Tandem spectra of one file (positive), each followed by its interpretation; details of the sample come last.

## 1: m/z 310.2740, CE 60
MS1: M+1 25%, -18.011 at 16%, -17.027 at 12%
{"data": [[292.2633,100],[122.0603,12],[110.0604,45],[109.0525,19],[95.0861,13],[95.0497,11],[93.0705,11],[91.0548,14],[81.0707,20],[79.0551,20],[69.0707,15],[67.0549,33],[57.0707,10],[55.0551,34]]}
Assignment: Ion formula C19H36NO2+; adduct and structure open. Estimated probability 1.00. RT = 9.5 min.
Peak assignments: 55.0551 = C4H7+ | 57.0707 = C4H9+ | 67.0549 = C5H7+ | 69.0707 = C5H9+ | 79.0551 = C6H7+ | 81.0707 = C6H9+ | 91.0548 = C7H7+ | 93.0705 = C7H9+ | 95.0497 = C6H7O+ | 95.0861 = C7H11+ | 109.0525 = C6H7NO+• | 110.0604 = C6H8NO+ | 122.0603 = C7H8NO+

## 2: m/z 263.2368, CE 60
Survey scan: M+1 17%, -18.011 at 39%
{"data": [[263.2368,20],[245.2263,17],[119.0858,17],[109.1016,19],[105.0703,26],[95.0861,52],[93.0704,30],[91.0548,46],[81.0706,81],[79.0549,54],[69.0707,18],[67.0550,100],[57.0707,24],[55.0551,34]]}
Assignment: Ion formula C18H31O+; adduct and structure open. Estimated probability 1.00. RT = 9.6 min.
Peak assignments: 55.0551 = C4H7+ | 57.0707 = C4H9+ | 67.0550 = C5H7+ | 69.0707 = C5H9+ | 79.0549 = C6H7+ | 81.0706 = C6H9+ | 91.0548 = C7H7+ | 93.0704 = C7H9+ | 95.0861 = C7H11+ | 105.0703 = C8H9+ | 109.1016 = C8H13+ | 119.0858 = C9H11+ | 263.2368 = precursor

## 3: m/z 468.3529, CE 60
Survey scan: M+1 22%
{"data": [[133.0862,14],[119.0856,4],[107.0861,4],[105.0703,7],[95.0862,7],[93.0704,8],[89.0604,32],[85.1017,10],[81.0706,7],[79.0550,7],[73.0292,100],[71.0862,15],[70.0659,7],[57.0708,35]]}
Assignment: Tentative composition C23H50NO8+. This spectrum alone may not be enough to confirm it. Estimated probability 0.77. RT = 9.5 min.
Peak assignments: 57.0708 = C4H9+ | 71.0862 = C5H11+ | 73.0292 = C3H5O2+ | 79.0550 = C6H7+ | 81.0706 = C6H9+ | 85.1017 = C6H13+ | 89.0604 = C4H9O2+ | 93.0704 = C7H9+ | 95.0862 = C7H11+ | 105.0703 = C8H9+ | 119.0856 = C9H11+ | 133.0862 = C6H13O3+

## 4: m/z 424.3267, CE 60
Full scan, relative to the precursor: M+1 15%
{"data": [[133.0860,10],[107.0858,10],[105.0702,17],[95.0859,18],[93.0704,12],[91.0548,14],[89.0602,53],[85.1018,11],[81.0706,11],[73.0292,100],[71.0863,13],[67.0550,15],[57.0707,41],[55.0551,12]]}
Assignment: Tentative composition C21H46NO7+. This spectrum alone may not be enough to confirm it. Estimated probability 0.65. RT = 9.6 min.
Peak assignments: 55.0551 = C4H7+ | 57.0707 = C4H9+ | 67.0550 = C5H7+ | 71.0863 = C5H11+ | 73.0292 = C3H5O2+ | 81.0706 = C6H9+ | 85.1018 = C6H13+ | 89.0602 = C4H9O2+ | 91.0548 = C7H7+ | 93.0704 = C7H9+ | 95.0859 = C7H11+ | 105.0702 = C8H9+ | 107.0858 = C8H11+ | 133.0860 = C6H13O3+

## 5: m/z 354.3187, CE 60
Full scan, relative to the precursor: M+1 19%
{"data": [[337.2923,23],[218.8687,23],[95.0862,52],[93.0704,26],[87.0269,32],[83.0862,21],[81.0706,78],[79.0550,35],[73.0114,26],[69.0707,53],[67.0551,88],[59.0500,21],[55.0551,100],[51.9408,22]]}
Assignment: Low-mass fragments fit 95.0862 C7H11+, 93.0704 C7H9+, 83.0862 C6H11+, 81.0706 C6H9+, 79.0550 C6H7+. RT = 9.5 min

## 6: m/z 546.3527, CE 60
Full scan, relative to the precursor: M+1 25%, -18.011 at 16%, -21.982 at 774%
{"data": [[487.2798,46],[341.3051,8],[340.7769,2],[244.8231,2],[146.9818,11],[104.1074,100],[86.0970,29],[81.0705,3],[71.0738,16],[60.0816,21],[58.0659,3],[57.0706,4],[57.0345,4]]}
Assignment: Ion C26H54NNaO7P+, likely [M+Na]+ of C26H54NO7P; structure open. Estimated probability 0.99. RT = 9.6 min.
Peak assignments: 57.0706 = C4H9+ | 60.0816 = C3H10N+ | 86.0970 = C5H12N+ | 104.1074 = C5H14NO+ | 146.9818 = C2H5NaO4P+

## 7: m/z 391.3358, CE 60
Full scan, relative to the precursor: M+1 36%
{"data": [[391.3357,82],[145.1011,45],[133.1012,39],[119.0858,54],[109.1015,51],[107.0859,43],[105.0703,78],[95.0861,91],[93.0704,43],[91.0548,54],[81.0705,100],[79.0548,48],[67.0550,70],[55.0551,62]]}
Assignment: Tentative composition C29H43+. Estimated probability 0.68. RT = 9.3 min.
Peak assignments: 55.0551 = C4H7+ | 67.0550 = C5H7+ | 79.0548 = C6H7+ | 81.0705 = C6H9+ | 91.0548 = C7H7+ | 93.0704 = C7H9+ | 95.0861 = C7H11+ | 105.0703 = C8H9+ | 107.0859 = C8H11+ | 109.1015 = C8H13+ | 119.0858 = C9H11+ | 133.1012 = C10H13+ | 145.1011 = C11H13+ | 391.3357 = precursor

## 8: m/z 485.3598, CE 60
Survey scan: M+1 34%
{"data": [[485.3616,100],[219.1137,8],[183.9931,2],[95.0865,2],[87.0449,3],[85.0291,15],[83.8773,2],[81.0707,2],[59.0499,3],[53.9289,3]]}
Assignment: Low-mass fragments fit 87.0449 C4H7O2+, 85.0291 C4H5O2+, 81.0707 C6H9+. RT = 9.3 min

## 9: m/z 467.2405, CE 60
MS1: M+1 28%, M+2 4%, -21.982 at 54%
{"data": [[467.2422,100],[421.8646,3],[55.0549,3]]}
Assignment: Ion formula C26H36NaO6+; adduct and structure open. This ion alone may not settle the call. RT = 9.2 min

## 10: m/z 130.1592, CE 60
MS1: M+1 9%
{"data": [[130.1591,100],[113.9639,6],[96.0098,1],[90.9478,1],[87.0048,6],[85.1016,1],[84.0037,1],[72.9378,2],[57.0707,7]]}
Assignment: Tentative composition C8H20N+. RT = 9.6 min

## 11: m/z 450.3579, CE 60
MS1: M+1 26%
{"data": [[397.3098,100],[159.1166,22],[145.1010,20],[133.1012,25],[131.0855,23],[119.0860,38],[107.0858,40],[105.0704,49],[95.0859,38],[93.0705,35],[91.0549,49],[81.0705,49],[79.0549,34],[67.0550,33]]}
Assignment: Ion formula C27H48NO4+; adduct and structure open. Class: Steroids and steroid derivatives. Estimated probability 0.99. RT = 9.2 min.
Peak assignments: 67.0550 = C5H7+ | 79.0549 = C6H7+ | 81.0705 = C6H9+ | 91.0549 = C7H7+ | 93.0705 = C7H9+ | 95.0859 = C7H11+ | 105.0704 = C8H9+ | 107.0858 = C8H11+ | 119.0860 = C9H11+ | 131.0855 = C10H11+ | 133.1012 = C10H13+ | 145.1010 = C11H13+ | 159.1166 = C12H15+

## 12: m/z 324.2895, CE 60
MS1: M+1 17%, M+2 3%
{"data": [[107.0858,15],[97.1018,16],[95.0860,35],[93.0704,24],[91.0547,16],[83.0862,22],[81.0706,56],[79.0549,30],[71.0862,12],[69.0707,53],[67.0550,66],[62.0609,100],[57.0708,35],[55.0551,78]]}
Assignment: Tentatively the lipid NAE 18:2 (C20H37NO2, [M+H]+). Estimated probability 0.88. RT = 9.3 min.
Peak assignments: 55.0551 = C4H7+ | 57.0708 = C4H9+ | 62.0609 = C2H8NO+ | 67.0550 = C5H7+ | 69.0707 = C5H9+ | 71.0862 = C5H11+ | 79.0549 = C6H7+ | 81.0706 = C6H9+ | 83.0862 = C6H11+ | 91.0547 = C7H7+ | 93.0704 = C7H9+ | 95.0860 = C7H11+ | 97.1018 = C7H13+ | 107.0858 = C8H11+

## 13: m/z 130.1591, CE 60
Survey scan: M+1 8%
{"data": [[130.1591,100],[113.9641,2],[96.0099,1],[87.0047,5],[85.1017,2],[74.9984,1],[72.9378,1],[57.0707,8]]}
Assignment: Tentative composition C8H20N+. Estimated probability 0.57. RT = 9.2 min.
Peak assignments: 57.0707 = C4H9+ | 85.1017 = C6H13+ | 130.1591 = precursor

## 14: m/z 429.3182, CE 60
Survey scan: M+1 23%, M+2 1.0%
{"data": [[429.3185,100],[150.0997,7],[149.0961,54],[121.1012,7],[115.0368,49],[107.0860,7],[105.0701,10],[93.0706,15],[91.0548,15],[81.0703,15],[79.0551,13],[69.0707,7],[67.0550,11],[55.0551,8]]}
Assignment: Low-mass fragments fit 121.1012 C9H13+, 107.0860 C8H11+, 105.0701 C8H9+, 93.0706 C7H9+, 91.0548 C7H7+, 81.0703 C6H9+, 69.0707 C5H9+, 67.0550 C5H7+. RT = 9.3 min

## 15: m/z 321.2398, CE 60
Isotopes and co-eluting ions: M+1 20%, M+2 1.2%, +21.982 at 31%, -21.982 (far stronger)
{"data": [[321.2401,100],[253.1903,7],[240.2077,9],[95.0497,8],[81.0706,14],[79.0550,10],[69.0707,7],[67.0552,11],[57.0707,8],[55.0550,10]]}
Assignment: Ion C18H34NaO3+, likely [M+Na]+ of C18H34O3; structure open. Class: Fatty Acyls. This ion alone may not settle the call. Estimated probability 0.78. RT = 9.6 min.
Peak assignments: 55.0550 = C4H7+ | 57.0707 = C4H9+ | 67.0552 = C5H7+ | 69.0707 = C5H9+ | 79.0550 = C6H7+ | 81.0706 = C6H9+ | 95.0497 = C6H7O+ | 321.2401 = precursor

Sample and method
Organism or sample type: Rattus norvegicus
Instrument: Thermo Q Exactive Orbitrap
Preparation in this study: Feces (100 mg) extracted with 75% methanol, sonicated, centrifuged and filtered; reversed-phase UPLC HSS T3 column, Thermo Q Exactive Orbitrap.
Material: feces
Time: 2 weeks
Health: CCl4-induced liver fibrosis
Treatment: Rhododendron molle extract
Dose: 0.315 g/kg body weight
Dataset: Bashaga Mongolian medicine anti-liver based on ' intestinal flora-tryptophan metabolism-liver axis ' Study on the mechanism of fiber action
